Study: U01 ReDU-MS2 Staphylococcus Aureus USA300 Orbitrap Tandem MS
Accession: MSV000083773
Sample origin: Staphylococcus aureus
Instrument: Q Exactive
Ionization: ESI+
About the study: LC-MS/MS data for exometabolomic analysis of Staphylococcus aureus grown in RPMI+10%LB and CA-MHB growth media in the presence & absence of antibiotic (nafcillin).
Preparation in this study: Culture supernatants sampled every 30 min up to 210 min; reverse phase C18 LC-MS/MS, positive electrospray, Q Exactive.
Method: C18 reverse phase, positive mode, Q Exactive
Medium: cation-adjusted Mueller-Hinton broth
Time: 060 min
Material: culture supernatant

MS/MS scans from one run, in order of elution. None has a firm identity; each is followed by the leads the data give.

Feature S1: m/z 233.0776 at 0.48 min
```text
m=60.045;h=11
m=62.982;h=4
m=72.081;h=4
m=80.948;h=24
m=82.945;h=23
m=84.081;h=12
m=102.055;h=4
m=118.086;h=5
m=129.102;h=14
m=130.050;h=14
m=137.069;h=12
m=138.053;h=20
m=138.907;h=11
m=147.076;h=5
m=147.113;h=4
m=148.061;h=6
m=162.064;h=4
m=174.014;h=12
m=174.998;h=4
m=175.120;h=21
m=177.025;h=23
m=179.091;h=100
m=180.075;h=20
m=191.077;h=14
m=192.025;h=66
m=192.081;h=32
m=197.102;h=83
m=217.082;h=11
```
Losses from the precursor: HCl to 197.102. By mass alone: 148.061 C5H10NO4+, 147.076 C5H11N2O3+, 130.050 C5H8NO3+, 129.102 C6H13N2O+, 60.045 C2H6NO+.

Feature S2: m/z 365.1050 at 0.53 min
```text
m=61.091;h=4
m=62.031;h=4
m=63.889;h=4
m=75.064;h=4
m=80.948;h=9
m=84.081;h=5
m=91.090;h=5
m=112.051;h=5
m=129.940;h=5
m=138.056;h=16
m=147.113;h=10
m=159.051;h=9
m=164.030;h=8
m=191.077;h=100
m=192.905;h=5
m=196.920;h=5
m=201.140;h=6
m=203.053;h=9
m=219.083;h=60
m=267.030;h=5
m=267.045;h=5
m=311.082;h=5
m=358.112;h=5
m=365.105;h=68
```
By mass alone: 147.113 C6H15N2O2+, 138.056 C7H8NO2+, 112.051 C4H6N3O+, 84.081 C5H10N+.

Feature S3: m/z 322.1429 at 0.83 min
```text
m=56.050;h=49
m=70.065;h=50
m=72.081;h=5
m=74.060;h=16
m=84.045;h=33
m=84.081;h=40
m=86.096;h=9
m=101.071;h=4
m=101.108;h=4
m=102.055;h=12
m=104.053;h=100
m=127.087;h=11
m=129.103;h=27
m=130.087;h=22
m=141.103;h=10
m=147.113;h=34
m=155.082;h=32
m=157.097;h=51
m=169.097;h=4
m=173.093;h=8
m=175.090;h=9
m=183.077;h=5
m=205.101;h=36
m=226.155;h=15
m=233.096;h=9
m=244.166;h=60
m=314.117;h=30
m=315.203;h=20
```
C12H24N3O5S+; most likely C12H23N3O5S as [M+H]+. No structure assigned.
Peak formulas, by exact mass: 244.166 C11H22N3O3+ (CH2O2S lost); 233.096 C9H17N2O3S+ (C3H7NO2 lost); 226.155 C11H20N3O2+ (CH4O3S lost); 205.101 C8H17N2O2S+ (C4H7NO3 lost); 183.077 C8H11N2O3+ (C4H13NO2S lost); 175.090 C7H15N2OS+ (C5H9NO4 lost); 173.093 C7H13N2O3+ (C5H11NO2S lost); 169.097 C8H13N2O2+ (C4H11NO3S lost); 157.097 C7H13N2O2+ (C5H11NO3S lost); 155.082 C7H11N2O2+ (C5H13NO3S lost); 147.113 C6H15N2O2+ (C6H9NO3S lost); 141.103 C7H13N2O+ (C5H11NO4S lost); 130.087 C6H12NO2+ (C6H12N2O3S lost); 129.103 C6H13N2O+ (C6H11NO4S lost); 127.087 C6H11N2O+ (C6H13NO4S lost); 104.053 C4H10NS+; 102.055 C4H8NO2+; 101.108 C5H13N2+; 101.071 C4H9N2O+; 86.096 C5H12N+; 84.081 C5H10N+; 84.045 C4H6NO+; 74.060 C3H8NO+; 72.081 C4H10N+; 70.065 C4H8N+; 56.050 C3H6N+
Possible structures for C12H23N3O5S [M+H]+ (probability): Thr-Met-Ala, CSCCC(NC(=O)C(N)C(C)O)C(=O)NC(C)C(=O)O (0.19); Met-Ala-Thr, CSCCC(N)C(=O)NC(C)C(=O)NC(C(=O)O)C(C)O (0.10); Met-Thr-Ala, CSCCC(N)C(=O)NC(C(=O)NC(C)C(=O)O)C(C)O (0.05); something else (0.66)

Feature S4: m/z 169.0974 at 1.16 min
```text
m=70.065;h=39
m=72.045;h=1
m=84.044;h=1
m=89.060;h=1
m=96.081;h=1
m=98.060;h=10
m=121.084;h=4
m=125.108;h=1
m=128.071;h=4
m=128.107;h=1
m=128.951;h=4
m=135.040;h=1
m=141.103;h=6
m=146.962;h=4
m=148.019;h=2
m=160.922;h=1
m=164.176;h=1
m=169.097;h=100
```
[M+H]+ of C8H12N2O2; best candidate, uncertain: Cyclo(-Ala-Pro), CC1N=C(O)C2CCCN2C1=O. Class: Carboxylic acids and derivatives.
Peak formulas, by exact mass: 169.097 C8H13N2O2+ precursor; 141.103 C7H13N2O+ (CO lost); 128.071 C6H10NO2+ (C2H3N lost); 98.060 C5H8NO+ (C3H5NO lost); 70.065 C4H8N+ (C4H5NO2 lost)
Possible structures for C8H12N2O2 [M+H]+ (probability): Cyclo(-Ala-Pro), CC1N=C(O)C2CCCN2C1=O (0.68); something else (0.32)

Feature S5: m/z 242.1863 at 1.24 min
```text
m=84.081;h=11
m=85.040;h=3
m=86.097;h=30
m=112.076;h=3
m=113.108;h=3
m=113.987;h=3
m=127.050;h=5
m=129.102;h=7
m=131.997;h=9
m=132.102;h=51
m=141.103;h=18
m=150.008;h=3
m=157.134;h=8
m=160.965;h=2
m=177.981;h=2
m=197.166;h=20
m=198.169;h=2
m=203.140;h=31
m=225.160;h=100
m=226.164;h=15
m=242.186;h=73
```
C12H24N3O2+; most likely C12H23N3O2 as [M+H]+. No structure assigned.
Peak formulas, by exact mass: 242.186 C12H24N3O2+ precursor; 225.160 C12H21N2O2+ (NH3 lost); 197.166 C11H21N2O+ (CH3NO lost); 157.134 C8H17N2O+ (C4H7NO lost); 141.103 C7H13N2O+ (C5H11NO lost); 132.102 C6H14NO2+ (C6H10N2 lost); 129.102 C6H13N2O+ (C6H11NO lost); 127.050 C5H7N2O2+ (C7H17N lost); 86.097 C5H12N+ (C7H12N2O2 lost); 84.081 C5H10N+ (C7H14N2O2 lost)
Possible structures for C12H23N3O2 [M+H]+ (probability): 3-(4-aminobutyl)-6-(2-methylpropyl)piperazine-2,5-dione, CC(C)CC1NC(=O)C(CCCCN)NC1=O (0.40); 3-(4-aminobutyl)-6-[(2S)-butan-2-yl]piperazine-2,5-dione, CCC(C)C1NC(=O)C(CCCCN)NC1=O (in silico) (0.10); something else (0.50)

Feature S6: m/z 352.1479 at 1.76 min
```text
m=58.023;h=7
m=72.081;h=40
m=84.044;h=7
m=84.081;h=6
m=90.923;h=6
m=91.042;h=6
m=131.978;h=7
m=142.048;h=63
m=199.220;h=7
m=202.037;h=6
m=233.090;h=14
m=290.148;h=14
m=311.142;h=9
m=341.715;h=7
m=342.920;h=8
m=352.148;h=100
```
Tentative composition C14H23N3NaO6+.
Peak formulas, by exact mass: 352.148 C14H23N3NaO6+ precursor; 290.148 C13H21N3NaO3+ (CH2O3 lost); 233.090 C10H14N2NaO3+ (C4H9NO3 lost); 142.048 C4H9NNaO3+; 84.081 C5H10N+; 84.044 C4H6NO+; 72.081 C4H10N+

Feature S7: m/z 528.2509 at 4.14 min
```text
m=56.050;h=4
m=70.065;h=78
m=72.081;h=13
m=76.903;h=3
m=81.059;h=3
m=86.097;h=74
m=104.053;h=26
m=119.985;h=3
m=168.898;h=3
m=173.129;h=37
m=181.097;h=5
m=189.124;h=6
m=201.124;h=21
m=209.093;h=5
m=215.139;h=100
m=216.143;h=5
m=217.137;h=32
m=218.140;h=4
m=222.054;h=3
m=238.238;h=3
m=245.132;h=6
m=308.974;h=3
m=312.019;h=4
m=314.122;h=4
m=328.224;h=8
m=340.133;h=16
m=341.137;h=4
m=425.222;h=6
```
By mass alone: 173.129 C8H17N2O2+, 86.097 C5H12N+, 72.081 C4H10N+, 70.065 C4H8N+. Commonly read as 86.097 (leucine or isoleucine immonium), 70.065 (proline immonium), though other structures fit. Formula candidates: C26H39N3NaO5S+, score 0.09.
